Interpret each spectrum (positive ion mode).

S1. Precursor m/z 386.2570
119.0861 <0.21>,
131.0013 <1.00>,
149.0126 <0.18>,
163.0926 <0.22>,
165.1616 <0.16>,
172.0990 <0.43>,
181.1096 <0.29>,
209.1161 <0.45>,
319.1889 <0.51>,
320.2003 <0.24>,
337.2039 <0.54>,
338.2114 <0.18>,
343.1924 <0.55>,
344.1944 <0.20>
Low-mass fragments fit 119.0861 C9H11+. Retention time: 10.2 min.

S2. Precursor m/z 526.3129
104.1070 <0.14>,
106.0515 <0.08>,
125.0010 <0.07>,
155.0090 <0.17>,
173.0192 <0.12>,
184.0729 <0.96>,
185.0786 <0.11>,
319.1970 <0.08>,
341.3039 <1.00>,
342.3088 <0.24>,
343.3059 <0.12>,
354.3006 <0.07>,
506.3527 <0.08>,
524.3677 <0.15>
A weak lead: LPS 18:0, C24H48NO9P, [M+H]+. Retention time: 10.3 min.
Peak assignments: 104.1070 C5H14NO+; 125.0010 C2H6O4P+; 184.0729 C5H15NO4P+; 341.3039 C21H41O3+; 354.3006 C21H40NO3+

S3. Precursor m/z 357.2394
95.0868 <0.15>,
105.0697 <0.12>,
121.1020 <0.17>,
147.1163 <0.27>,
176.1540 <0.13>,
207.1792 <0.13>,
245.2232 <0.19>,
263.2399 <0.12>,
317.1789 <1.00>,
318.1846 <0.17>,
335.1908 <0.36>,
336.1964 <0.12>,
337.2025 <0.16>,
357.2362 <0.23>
Low-mass fragments fit 121.1020 C9H13+, 105.0697 C8H9+, 95.0868 C7H11+. Retention time: 10.4 min.

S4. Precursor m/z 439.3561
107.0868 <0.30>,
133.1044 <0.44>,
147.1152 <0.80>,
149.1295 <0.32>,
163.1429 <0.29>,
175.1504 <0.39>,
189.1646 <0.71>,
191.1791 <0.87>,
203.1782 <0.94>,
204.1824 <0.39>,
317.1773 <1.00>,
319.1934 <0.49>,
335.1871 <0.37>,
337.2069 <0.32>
Ion formula C30H47O2+; adduct and structure open. Some main peaks are unassigned, so the spectrum may be mixed. Retention time: 10.5 min.

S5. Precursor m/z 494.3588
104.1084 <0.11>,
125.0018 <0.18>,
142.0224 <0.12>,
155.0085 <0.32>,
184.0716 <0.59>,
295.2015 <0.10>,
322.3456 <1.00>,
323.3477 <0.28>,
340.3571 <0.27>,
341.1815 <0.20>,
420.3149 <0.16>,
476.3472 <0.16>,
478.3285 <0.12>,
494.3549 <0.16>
Ion formula C25H53NO6P+; adduct and structure open. Retention time: 10.5 min.

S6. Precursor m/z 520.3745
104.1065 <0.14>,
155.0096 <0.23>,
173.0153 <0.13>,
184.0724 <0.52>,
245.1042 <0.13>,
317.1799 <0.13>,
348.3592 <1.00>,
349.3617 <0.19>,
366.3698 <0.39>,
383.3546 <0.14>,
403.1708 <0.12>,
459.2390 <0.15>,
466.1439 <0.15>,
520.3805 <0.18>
Tentative composition C27H55NO6P+. Retention time: 10.5 min.

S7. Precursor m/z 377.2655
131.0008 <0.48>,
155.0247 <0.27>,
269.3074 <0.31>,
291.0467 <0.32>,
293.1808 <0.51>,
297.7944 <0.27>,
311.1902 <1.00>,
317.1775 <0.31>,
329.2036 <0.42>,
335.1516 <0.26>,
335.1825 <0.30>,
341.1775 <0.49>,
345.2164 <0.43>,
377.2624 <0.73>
No confident match or formula. Retention time: 10.5 min.

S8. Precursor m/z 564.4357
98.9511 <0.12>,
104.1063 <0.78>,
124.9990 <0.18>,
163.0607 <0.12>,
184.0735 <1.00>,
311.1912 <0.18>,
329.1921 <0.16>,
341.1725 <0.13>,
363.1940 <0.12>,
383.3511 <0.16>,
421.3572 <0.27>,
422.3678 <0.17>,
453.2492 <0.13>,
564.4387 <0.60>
A weak lead: LPC O-22:1, C30H62NO6P, [M+H]+. Retention time: 10.5 min.

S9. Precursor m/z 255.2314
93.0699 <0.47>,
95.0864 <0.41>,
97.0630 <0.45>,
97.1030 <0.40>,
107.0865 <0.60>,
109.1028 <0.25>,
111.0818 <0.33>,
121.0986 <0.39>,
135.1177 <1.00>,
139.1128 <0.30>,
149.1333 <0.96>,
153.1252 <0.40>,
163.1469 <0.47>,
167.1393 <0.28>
Tentative formulas, best first: C16H31O2+, score 0.76. Assuming C16H31O2+: main product ions: 139.1128 C9H15O+, 135.1177 C10H15+, 111.0818 C7H11O+, 107.0865 C8H11+, 95.0864 C7H11+, 93.0699 C7H9+. Retention time: 10.6 min.

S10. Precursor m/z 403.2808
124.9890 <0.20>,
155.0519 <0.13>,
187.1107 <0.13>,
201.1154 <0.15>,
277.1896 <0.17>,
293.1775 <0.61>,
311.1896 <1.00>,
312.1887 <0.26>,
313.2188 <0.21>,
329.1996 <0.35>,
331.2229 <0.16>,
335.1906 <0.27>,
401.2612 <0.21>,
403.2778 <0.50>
No confident match or formula. Retention time: 10.6 min.

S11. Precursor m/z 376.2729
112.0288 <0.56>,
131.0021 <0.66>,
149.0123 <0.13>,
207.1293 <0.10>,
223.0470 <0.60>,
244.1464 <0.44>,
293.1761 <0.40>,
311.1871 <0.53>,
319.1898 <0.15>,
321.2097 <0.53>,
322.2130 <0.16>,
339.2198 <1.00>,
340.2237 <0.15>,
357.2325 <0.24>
Unassigned. Retention time: 10.6 min.

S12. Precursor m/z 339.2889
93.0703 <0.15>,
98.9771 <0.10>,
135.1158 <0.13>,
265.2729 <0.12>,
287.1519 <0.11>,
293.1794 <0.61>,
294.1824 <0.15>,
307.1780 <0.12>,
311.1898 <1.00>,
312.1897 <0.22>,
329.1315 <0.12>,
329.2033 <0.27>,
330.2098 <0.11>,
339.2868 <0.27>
Ion formula C21H39O3+; adduct and structure open. A better scan would help confirm this. Some main peaks are unassigned, so the spectrum may be mixed. Retention time: 10.7 min.

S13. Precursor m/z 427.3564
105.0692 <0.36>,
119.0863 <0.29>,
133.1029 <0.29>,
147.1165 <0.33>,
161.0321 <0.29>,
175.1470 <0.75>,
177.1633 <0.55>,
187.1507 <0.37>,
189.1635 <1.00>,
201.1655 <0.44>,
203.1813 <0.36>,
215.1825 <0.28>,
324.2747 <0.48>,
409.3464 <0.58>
Ion formula C29H47O2+; adduct and structure open. Retention time: 10.7 min.

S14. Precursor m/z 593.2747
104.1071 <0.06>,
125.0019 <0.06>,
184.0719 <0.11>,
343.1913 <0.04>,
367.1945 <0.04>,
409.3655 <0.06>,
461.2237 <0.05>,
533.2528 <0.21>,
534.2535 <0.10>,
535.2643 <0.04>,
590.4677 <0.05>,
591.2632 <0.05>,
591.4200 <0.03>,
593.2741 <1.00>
Neutral losses: C2H4O2 to 533.2528. Low-mass fragments fit 104.1071 C5H14NO+. Possible markers: 104.1071 (choline). Retention time: 10.8 min.

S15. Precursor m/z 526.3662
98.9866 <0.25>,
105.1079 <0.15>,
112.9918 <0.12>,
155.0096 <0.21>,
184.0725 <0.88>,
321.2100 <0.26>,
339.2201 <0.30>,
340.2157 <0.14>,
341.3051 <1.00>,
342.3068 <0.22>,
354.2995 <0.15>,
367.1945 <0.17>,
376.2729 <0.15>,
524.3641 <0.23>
C26H57NO5PS+; most likely C26H56NO5PS as [M+H]+. No structure assigned. Retention time: 10.9 min.

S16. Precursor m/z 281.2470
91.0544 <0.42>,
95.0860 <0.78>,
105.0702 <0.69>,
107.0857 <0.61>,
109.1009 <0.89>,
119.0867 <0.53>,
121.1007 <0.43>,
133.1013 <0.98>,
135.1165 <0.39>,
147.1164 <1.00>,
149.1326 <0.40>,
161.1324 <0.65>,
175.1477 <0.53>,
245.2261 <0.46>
C18H33O2+; most likely C18H32O2 as [M+H]+. No structure assigned. Retention time: 10.9 min.
Peak assignments: 91.0544 C7H7+; 95.0860 C7H11+; 105.0702 C8H9+; 107.0857 C8H11+; 109.1009 C8H13+; 119.0867 C9H11+; 121.1007 C9H13+; 133.1013 C10H13+; 135.1165 C10H15+; 147.1164 C11H15+; 149.1326 C11H17+; 245.2261 C18H29+

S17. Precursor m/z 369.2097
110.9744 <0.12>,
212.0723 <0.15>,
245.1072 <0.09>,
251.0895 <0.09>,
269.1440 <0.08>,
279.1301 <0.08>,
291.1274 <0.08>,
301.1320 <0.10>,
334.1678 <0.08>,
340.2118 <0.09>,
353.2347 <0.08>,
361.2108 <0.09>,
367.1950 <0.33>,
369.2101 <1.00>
No confident match or formula. Retention time: 11.1 min.

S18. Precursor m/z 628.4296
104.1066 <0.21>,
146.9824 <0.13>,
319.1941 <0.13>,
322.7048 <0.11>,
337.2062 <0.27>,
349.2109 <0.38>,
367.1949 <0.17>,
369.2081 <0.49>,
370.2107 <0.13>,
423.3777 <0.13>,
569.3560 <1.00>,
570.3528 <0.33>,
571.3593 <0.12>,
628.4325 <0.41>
Tentative composition C32H64NNaO7P+. Retention time: 11.1 min.
Peak assignments: 104.1066 C5H14NO+; 146.9824 C2H5NaO4P+; 569.3560 C29H55NaO7P+; 570.3528 C28H54NNaO7P+; 628.4325 C32H64NNaO7P+ (precursor)

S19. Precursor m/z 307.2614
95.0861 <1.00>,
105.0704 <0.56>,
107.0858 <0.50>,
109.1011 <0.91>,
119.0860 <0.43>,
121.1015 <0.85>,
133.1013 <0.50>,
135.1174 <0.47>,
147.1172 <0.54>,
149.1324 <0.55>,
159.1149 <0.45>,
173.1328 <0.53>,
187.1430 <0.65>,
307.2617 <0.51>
A weak lead: FA 20:3, C20H34O2, [M+H]+. Retention time: 11.2 min.
Peak assignments: 95.0861 C7H11+; 105.0704 C8H9+; 107.0858 C8H11+; 109.1011 C8H13+; 119.0860 C9H11+; 121.1015 C9H13+; 133.1013 C10H13+; 135.1174 C10H15+; 147.1172 C11H15+; 149.1324 C11H17+; 307.2617 C20H35O2+ (precursor)

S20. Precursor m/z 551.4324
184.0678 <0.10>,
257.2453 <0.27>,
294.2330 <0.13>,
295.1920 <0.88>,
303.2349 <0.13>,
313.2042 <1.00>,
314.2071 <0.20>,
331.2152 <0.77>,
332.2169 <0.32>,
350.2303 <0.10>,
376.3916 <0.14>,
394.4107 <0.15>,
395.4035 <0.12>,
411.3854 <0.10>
No confident match or formula. Retention time: 11.3 min.

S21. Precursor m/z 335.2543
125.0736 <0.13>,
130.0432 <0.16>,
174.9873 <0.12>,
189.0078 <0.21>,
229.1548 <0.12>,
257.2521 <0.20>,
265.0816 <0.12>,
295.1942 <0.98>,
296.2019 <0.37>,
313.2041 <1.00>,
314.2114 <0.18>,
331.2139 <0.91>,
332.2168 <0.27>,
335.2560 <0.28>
No annotation. Retention time: 11.3 min.

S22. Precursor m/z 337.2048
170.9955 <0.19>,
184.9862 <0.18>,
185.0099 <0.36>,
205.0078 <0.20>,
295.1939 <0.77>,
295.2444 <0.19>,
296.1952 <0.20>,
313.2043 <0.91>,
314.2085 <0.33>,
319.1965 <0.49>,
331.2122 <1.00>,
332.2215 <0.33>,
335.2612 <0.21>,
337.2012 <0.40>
Neutral losses: H2O to 319.1965, C2H2O to 295.1939. Retention time: 11.4 min.

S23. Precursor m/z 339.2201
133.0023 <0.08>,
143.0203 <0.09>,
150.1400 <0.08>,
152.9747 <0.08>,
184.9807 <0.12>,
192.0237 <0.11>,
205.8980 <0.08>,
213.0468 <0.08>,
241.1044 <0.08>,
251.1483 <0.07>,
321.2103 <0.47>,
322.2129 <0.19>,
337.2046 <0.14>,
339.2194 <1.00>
Neutral losses: H2O to 321.2103. Retention time: 11.5 min.

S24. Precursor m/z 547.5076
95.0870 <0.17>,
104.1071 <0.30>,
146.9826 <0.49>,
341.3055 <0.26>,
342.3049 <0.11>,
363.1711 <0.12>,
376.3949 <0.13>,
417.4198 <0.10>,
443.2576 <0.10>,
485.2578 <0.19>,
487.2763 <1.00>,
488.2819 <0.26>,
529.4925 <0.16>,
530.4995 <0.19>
Ion formula C36H67O3+; adduct and structure open. Another ion of the same compound would help confirm this. Some main peaks are unassigned, so the spectrum may be mixed. Retention time: 11.5 min.

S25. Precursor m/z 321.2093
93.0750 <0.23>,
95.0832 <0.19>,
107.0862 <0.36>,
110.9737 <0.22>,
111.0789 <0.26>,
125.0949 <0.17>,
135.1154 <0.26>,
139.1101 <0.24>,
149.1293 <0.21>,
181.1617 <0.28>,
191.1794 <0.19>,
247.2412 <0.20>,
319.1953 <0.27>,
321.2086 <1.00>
Low-mass fragments fit 107.0862 C8H11+. Retention time: 11.5 min.

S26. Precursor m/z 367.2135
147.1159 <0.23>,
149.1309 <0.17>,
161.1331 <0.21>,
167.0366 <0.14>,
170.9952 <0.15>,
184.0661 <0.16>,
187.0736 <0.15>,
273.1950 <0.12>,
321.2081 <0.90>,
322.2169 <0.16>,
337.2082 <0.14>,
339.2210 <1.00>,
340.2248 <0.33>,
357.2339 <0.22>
Neutral losses: CO to 339.2210, CH2O2 to 321.2081. Low-mass fragments fit 161.1331 C12H17+. Retention time: 11.7 min.

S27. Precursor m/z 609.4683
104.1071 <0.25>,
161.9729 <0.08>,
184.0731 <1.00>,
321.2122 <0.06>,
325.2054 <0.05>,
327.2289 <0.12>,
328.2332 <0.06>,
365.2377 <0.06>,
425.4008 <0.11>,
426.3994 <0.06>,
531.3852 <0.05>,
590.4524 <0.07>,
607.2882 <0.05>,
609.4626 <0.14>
Likely the lipid LPC 24:0 (C32H66NO7P, [M+H]+). The selected precursor is its M+1 isotope peak. Retention time: 11.8 min.

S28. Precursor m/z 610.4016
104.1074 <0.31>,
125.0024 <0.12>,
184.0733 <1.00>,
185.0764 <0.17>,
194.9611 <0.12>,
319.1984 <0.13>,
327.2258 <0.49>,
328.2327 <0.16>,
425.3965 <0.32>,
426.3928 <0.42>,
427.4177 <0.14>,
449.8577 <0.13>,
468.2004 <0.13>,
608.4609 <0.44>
Tentative composition C30H61NO9P+. A better scan would help confirm this. Retention time: 11.9 min.
Peak assignments: 104.1074 C5H14NO+; 184.0733 C5H15NO4P+; 425.3965 C27H53O3+; 426.3928 C26H52NO3+; 427.4177 C27H55O3+

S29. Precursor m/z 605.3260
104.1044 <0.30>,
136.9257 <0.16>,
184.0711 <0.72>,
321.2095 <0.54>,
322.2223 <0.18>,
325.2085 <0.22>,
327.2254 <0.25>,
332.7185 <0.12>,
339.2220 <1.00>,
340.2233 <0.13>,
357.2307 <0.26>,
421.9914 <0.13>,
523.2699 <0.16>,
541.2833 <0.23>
Not annotated. Retention time: 11.9 min.

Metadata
Acquired on: maXis
Preparation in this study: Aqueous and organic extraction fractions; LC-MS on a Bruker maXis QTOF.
This injection: run type: pooled QC
Project: Mouse dataset
Tags: Mouse
